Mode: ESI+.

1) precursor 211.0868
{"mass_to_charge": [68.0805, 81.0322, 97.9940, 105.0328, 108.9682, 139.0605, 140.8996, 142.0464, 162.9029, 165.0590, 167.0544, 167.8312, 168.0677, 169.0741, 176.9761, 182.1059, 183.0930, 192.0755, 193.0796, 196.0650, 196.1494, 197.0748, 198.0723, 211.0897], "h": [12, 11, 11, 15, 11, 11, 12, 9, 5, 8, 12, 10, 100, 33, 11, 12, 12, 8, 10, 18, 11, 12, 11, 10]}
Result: C13H11N2O+; most likely C13H10N2O as [M+H]+. No structure assigned. Retention 154 s.

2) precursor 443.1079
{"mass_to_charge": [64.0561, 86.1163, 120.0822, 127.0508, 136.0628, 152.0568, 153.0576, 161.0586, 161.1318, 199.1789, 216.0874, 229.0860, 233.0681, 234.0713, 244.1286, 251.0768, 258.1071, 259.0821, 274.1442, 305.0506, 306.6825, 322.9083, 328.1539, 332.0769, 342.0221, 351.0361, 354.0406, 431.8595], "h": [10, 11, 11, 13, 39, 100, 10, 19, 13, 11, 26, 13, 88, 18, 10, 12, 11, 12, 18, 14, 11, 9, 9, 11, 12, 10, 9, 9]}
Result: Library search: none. No confident formula. Retention 165 s.

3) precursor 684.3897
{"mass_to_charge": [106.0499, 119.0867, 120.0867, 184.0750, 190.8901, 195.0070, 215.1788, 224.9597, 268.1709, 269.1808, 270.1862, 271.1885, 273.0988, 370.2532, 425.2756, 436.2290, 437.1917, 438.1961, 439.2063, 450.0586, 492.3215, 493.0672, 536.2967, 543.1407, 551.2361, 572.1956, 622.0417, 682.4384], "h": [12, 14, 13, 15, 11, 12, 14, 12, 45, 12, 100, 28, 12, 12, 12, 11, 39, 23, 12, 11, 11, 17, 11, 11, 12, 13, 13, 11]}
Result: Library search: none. No confident formula. By mass alone: 119.0867 C9H11+, 106.0499 C3H8NO3+. Retention 368 s.

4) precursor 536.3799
{"mass_to_charge": [79.0247, 86.0998, 95.0860, 97.0656, 101.0999, 107.0893, 121.0997, 123.1195, 125.1336, 129.0542, 129.0936, 135.1174, 136.1195, 139.1099, 149.1341, 153.1286, 167.1446, 171.1364, 185.1541, 186.1616, 211.1247, 236.0990, 238.1990, 323.1196, 361.3269, 495.2814, 533.3859, 534.3562], "h": [11, 10, 25, 9, 11, 16, 9, 10, 10, 10, 10, 38, 19, 9, 32, 100, 40, 25, 45, 11, 10, 9, 10, 11, 9, 10, 10, 16], "ion": ["", "", "C7H11+", "C6H9O+", "", "", "", "", "C9H17+", "C6H9O3+", "", "C10H15+", "", "", "", "C10H17O+", "", "", "C11H21O2+", "", "", "", "", "", "", "", "", ""]}
Result: Best ion formula, uncertain: C27H54NO9+. Estimated probability 0.57. Retention 466 s.

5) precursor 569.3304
{"mass_to_charge": [151.0387, 151.0649, 152.0413, 175.0932, 177.1153, 202.1103, 211.0581, 211.1308, 212.0586, 212.1352, 213.1441, 229.0686, 233.1546, 239.1171, 272.1307, 284.2850, 299.1127, 305.2989, 344.2184, 371.2332, 381.2598, 381.3279, 382.2629, 399.2016, 400.2011, 509.3136, 567.3825, 569.3286], "h": [7, 3, 3, 3, 3, 4, 14, 25, 4, 7, 3, 12, 3, 3, 4, 3, 3, 4, 3, 4, 36, 3, 4, 55, 14, 3, 3, 100], "ion": ["C8H7O3+", "", "", "", "", "", "C8H12NaO5+", "C10H20NaO3+", "", "", "", "C8H14NaO6+", "C15H21O2+", "", "", "", "", "", "", "", "C20H38NaO5+", "", "", "", "", "C28H45O8+ (loss of H5NaO2)", "", "C28H50NaO10+ precursor"]}
Result: Best ion formula, uncertain: C28H50NaO10+. Estimated probability 0.82. Retention 468 s.

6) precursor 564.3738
{"mass_to_charge": [71.0481, 87.0430, 93.0712, 95.0909, 97.0283, 111.0467, 111.1182, 112.0442, 113.0227, 113.0649, 117.0557, 129.0554, 135.1210, 153.1263, 171.0662, 171.1368, 172.0657, 189.0772, 229.0689, 233.1151, 269.1744, 321.2391, 365.1608, 379.1739, 393.1718, 482.3299, 561.3058, 561.4315], "h": [12, 13, 13, 15, 17, 34, 14, 15, 17, 17, 16, 100, 26, 24, 27, 15, 12, 75, 13, 13, 12, 21, 14, 17, 14, 13, 12, 13], "ion": ["C4H7O+", "C4H7O2+", "C7H9+", "", "C5H5O2+", "", "C8H15+", "", "C5H5O3+", "", "C5H9O3+", "C6H9O3+", "", "C10H17O+", "C8H11O4+", "C10H19O2+", "", "C8H13O5+", "C10H13O6+", "", "C15H25O4+", "", "", "", "", "C23H48NO9+ (loss of C5H6O)", "", ""]}
Result: Best ion formula, uncertain: C28H54NO10+. Estimated probability 0.73. Retention 468 s.

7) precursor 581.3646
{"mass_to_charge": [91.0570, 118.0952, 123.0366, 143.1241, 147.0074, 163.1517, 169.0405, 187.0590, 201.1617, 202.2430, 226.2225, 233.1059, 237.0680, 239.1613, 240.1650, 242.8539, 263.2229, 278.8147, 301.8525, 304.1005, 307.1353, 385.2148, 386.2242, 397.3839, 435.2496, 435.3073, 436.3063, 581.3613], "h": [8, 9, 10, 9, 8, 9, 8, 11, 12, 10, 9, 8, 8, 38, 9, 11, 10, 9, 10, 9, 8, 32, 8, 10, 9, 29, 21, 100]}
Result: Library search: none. No confident formula. Losses from the precursor: C6H10O4 to 435.3073. Retention 513 s.

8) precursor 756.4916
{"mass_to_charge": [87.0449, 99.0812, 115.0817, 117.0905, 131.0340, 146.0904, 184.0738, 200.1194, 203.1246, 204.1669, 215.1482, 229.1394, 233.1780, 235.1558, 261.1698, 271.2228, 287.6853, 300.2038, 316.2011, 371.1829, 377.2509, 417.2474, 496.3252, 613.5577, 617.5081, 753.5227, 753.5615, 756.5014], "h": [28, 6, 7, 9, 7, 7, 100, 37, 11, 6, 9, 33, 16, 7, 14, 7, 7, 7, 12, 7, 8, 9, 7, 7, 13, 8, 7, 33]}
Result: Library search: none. No confident formula. By mass alone: 99.0812 C6H11O+, 87.0449 C4H7O2+. Retention 611 s.

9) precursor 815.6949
{"mass_to_charge": [112.1156, 184.0742, 184.1107, 185.0801, 246.8662, 254.8345, 288.9252, 362.6764, 376.8069, 380.3420, 440.2817, 445.8634, 454.7469, 456.3252, 476.9309, 482.7570, 491.4392, 516.0562, 516.2323, 575.4997, 579.0196, 639.1322, 675.6115, 675.6453, 720.2532, 734.5353, 796.6750, 813.6747], "h": [10, 100, 13, 13, 7, 7, 12, 12, 8, 12, 9, 7, 11, 11, 10, 7, 7, 9, 8, 10, 10, 12, 11, 9, 11, 7, 8, 8], "ion": ["", "", "", "", "", "", "", "", "", "", "", "", "", "", "", "", "", "", "", "", "", "", "C39H84N2O4P+", "", "", "", "", ""]}
Result: C47H96N2O6P+; most likely C47H95N2O6P as [M+H]+. No structure assigned. A better scan would help confirm this. Estimated probability 0.80. Retention 803 s.

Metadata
Study organism: Homo sapiens
Instrument: maXis
Study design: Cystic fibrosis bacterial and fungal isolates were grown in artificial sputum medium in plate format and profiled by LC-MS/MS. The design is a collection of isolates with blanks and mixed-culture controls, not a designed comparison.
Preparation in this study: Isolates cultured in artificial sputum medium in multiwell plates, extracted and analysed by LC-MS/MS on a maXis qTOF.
Medium: artificial sputum medium
Material: culture
Dataset: CF Strains ASM Media
Keywords: Cystic Fibrosis, isolates, pathogen
